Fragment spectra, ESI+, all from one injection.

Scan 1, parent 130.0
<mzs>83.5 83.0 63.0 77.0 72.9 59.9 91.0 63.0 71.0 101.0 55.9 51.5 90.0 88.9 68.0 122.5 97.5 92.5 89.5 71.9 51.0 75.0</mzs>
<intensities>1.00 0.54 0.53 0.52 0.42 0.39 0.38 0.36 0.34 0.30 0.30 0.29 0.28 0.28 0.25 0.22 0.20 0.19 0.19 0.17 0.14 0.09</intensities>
Likely inorganic or metal-containing ion. A better scan would help confirm this. (p = 0.78). Retention time: 90 s.

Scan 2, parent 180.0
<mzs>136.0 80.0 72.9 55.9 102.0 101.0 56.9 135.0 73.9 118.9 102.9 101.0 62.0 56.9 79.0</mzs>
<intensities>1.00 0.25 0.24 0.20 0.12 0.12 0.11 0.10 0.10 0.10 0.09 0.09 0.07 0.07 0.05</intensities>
Likely inorganic or metal-containing ion. A better scan would help confirm this. (p = 0.78). Retention time: 90 s.

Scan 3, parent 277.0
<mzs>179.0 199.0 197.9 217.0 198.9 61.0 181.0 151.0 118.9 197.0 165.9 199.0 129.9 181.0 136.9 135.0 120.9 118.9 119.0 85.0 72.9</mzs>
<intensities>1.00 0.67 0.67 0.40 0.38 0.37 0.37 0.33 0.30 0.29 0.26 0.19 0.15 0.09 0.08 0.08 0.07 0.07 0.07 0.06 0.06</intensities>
Likely inorganic or metal-containing ion. A better scan would help confirm this. (p = 0.78). Retention time: 90 s.

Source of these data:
Mass spectrometer: ABI Sciex 5600 TripleTOF
Sample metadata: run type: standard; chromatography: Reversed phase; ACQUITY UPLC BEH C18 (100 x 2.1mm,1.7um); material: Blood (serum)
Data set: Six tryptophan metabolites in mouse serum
